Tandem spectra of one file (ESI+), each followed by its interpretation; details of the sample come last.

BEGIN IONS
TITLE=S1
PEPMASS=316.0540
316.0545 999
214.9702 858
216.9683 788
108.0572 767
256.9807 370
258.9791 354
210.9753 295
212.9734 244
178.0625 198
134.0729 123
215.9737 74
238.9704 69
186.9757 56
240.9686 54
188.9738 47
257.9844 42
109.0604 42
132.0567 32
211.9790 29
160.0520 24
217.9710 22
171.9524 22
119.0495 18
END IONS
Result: Reads as inorganic or metal-containing ion. tR 123 s.

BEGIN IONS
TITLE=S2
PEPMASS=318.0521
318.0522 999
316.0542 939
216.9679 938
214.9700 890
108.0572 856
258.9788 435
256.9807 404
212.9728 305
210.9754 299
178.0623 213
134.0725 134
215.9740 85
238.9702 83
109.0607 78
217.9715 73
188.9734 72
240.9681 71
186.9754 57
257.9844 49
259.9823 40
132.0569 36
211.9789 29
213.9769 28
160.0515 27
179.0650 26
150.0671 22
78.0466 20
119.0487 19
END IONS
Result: Reads as inorganic or metal-containing ion. tR 125 s.

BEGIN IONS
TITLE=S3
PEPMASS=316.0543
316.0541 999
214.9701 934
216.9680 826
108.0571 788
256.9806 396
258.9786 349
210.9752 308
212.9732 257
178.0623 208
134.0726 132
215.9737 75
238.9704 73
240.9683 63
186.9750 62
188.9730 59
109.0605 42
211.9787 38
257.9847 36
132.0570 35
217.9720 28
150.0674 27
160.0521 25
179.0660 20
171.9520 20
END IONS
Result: Reads as inorganic or metal-containing ion. tR 156 s.

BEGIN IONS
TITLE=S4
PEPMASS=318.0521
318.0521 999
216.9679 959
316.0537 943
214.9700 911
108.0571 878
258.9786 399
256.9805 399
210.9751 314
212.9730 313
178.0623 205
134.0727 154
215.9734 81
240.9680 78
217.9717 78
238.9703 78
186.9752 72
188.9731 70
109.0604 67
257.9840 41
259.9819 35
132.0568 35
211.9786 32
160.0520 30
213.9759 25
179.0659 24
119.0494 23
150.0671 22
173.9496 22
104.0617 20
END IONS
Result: Reads as inorganic or metal-containing ion. tR 158 s.

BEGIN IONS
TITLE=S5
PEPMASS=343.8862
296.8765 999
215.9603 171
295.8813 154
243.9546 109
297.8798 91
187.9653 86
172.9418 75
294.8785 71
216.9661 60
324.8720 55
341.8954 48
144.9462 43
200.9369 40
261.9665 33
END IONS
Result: Reads as inorganic or metal-containing ion. tR 184 s.

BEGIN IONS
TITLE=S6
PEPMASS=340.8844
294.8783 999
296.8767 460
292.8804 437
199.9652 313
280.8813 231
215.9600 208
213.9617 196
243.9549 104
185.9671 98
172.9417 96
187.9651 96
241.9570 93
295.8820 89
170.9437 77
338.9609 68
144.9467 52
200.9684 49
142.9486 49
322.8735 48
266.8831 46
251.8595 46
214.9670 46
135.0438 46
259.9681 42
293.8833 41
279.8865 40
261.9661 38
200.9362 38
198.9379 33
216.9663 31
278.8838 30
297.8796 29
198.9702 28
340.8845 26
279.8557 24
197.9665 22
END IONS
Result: Reads as inorganic or metal-containing ion. tR 202 s.

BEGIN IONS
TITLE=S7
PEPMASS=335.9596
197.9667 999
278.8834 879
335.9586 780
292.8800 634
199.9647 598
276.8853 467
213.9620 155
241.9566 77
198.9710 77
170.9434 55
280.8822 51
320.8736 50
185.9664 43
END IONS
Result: Reads as inorganic or metal-containing ion. tR 202 s.

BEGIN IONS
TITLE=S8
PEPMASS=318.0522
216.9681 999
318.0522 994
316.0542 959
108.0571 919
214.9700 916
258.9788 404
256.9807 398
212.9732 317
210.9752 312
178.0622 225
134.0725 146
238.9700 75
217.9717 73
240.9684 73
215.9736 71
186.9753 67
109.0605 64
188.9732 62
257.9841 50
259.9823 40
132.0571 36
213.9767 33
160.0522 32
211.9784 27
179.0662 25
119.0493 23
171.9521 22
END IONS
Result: Reads as inorganic or metal-containing ion. tR 227 s.

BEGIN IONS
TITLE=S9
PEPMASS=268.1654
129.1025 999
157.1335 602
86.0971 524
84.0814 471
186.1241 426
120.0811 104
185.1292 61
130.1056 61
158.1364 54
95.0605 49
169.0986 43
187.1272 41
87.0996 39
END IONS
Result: Tentative formulas, best first: C13H22N3O3+, score 0.78. Top candidate: [M+H]+ of C13H21N3O3. Under C13H22N3O3+: fragments: 186.1241 C8H16N3O2+, 185.1292 C9H17N2O2+, 169.0986 C8H13N2O2+, 157.1335 C8H17N2O+, 129.1025 C6H13N2O+, 120.0811 C8H10N+, 95.0605 C5H7N2+, 86.0971 C5H12N+, 84.0814 C5H10N+. tR 268 s.

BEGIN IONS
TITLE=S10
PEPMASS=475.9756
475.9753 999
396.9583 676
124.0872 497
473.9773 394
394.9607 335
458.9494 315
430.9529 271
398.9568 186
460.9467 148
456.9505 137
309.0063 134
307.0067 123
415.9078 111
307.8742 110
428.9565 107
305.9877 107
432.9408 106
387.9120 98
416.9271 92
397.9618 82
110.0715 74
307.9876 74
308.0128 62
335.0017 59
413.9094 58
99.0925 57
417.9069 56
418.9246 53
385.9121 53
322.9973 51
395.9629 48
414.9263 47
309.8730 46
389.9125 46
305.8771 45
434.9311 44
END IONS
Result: Reads as inorganic or metal-containing ion. tR 272 s.

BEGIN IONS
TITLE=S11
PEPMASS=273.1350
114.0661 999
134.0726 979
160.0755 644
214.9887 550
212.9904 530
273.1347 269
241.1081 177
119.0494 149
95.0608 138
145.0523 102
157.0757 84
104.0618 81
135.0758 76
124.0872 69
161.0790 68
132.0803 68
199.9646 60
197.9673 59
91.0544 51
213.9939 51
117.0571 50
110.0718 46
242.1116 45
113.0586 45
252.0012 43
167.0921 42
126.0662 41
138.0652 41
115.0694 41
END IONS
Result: Best ion formula, uncertain: C14H17N4O2+. Another ion of the same compound would help confirm this. tR 279 s.
Peak formulas, by exact mass: 273.1347: precursor | 241.1081: C13H13N4O+ loss of CH4O | 167.0921: C7H11N4O+ | 160.0755: C10H10NO+ | 157.0757: C10H9N2+ | 138.0652: C6H8N3O+ | 132.0803: C9H10N+ | 126.0662: C5H8N3O+ | 124.0872: C6H10N3+ | 119.0494: C8H7O+ | 114.0661: C4H8N3O+ | 110.0718: C5H8N3+ | 95.0608: C5H7N2+ | 91.0544: C7H7+

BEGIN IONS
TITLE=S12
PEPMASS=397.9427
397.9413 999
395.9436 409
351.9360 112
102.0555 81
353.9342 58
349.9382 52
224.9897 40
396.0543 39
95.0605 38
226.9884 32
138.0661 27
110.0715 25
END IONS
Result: Mass differences fit CH2O2 to 351.9360, CH4S to 349.9382. Low-mass fragments fit 102.0555 C4H8NO2+, 95.0605 C5H7N2+. tR 279 s.

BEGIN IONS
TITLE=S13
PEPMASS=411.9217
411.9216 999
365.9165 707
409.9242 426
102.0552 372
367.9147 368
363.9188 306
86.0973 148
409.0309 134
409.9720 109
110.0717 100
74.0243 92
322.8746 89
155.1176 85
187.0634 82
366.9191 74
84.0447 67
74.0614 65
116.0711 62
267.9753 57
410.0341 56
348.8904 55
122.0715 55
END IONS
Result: Reads as inorganic or metal-containing ion. tR 285 s.

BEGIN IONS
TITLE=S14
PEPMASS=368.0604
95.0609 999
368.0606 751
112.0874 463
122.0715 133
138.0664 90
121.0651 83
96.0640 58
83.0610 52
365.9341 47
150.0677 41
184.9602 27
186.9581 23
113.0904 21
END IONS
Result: Tentative formulas, best first: C15H19BrN3O3+, score 0.24. Low-mass fragments fit 95.0609 C5H7N2+, 83.0610 C4H7N2+. tR 297 s.

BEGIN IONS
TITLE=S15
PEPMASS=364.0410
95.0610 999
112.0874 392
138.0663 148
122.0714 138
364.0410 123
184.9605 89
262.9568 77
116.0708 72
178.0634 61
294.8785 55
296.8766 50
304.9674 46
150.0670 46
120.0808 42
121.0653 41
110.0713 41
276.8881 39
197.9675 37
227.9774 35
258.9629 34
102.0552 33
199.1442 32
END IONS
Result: Low-mass fragments fit 116.0708 C5H10NO2+, 95.0610 C5H7N2+. tR 298 s.

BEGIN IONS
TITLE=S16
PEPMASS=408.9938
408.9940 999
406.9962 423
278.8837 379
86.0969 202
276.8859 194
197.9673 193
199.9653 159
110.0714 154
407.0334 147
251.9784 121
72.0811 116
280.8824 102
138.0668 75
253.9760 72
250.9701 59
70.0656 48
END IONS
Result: Low-mass fragments fit 86.0969 C5H12N+, 72.0811 C4H10N+, 70.0656 C4H8N+. Possible markers: 86.0969 (leucine or isoleucine immonium). tR 301 s.

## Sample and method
Sample origin: Pseudoceratina (sponge)
Sample: extract: dichloromethane-methanol (1:1); material: frozen sponge tissue; method: C18 reversed phase, positive ESI, Bruker ImpactII Qq-TOF
Dataset: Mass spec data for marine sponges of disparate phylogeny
